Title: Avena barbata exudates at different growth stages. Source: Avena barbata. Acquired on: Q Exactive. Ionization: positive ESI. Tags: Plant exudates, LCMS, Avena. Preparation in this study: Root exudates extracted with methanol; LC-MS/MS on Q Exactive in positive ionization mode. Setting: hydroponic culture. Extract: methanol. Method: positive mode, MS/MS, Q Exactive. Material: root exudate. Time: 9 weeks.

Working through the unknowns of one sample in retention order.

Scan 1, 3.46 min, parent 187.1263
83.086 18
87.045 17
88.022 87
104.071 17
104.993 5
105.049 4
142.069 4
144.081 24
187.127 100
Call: By mass alone: 83.086 C6H11+.

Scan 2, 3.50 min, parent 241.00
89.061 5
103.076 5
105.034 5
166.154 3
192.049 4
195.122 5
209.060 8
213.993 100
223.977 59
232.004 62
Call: No confident match or formula.

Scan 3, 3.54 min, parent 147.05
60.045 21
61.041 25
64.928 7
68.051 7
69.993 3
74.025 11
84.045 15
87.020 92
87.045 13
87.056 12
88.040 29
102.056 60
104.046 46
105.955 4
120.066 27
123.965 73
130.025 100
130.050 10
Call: By mass alone: 87.045 C4H7O2+.

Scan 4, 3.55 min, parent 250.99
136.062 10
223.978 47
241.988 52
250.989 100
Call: Reads as inorganic or metal-containing ion.

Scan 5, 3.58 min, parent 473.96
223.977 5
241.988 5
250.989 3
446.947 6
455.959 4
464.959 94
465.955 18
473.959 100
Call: Reads as inorganic or metal-containing ion.

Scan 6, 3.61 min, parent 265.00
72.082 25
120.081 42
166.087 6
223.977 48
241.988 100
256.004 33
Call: No annotation.

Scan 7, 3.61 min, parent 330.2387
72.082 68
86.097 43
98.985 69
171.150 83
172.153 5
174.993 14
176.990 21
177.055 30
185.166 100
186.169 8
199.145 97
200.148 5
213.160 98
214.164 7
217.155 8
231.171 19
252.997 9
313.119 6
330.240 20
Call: By mass alone: 86.097 C5H12N+, 72.082 C4H10N+. Commonly read as 86.097 (leucine or isoleucine immonium), though other structures fit.

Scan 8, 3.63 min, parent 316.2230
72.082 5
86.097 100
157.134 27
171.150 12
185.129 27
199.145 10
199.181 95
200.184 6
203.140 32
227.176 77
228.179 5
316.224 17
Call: By mass alone: 157.134 C8H17N2O+, 86.097 C5H12N+, 72.082 C4H10N+. Commonly read as 86.097 (leucine or isoleucine immonium), though other structures fit.

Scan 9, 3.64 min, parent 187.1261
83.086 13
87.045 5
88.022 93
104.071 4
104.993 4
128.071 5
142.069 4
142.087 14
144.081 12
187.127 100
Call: By mass alone: 83.086 C6H11+.

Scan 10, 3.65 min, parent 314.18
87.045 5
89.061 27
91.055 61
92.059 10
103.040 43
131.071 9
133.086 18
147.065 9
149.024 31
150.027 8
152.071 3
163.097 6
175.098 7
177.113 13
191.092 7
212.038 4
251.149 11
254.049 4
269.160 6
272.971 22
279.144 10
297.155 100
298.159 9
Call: Reads as magnesium adduct ion (MgC12H26N4O4+).

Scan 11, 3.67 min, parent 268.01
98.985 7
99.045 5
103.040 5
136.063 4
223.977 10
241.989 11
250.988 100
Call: Reads as inorganic or metal-containing ion. A better scan would help confirm this.

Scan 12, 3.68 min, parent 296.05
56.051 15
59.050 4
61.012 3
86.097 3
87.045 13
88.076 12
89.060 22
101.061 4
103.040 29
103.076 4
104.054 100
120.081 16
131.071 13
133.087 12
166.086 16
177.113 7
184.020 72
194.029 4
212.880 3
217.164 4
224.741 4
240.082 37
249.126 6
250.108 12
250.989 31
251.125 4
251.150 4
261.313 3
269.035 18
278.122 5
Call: By mass alone: 103.040 C4H7O3+, 89.060 C4H9O2+, 87.045 C4H7O2+. Commonly read as 89.060 (polyethylene glycol unit), though other structures fit.

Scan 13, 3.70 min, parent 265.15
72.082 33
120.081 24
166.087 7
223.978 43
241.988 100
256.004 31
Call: By mass alone: 120.081 C8H10N+, 72.082 C4H10N+. Commonly read as 120.081 (phenylalanine immonium), though other structures fit.

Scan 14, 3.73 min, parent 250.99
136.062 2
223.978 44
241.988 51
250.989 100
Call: Reads as inorganic or metal-containing ion.

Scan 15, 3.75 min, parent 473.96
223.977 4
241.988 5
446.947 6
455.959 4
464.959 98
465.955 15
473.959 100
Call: Reads as inorganic or metal-containing ion.

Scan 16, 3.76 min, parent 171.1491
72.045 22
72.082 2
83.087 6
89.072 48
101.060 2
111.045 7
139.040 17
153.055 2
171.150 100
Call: By mass alone: 89.072 C3H9N2O+, 83.087 C6H11+, 72.045 C3H6NO+.
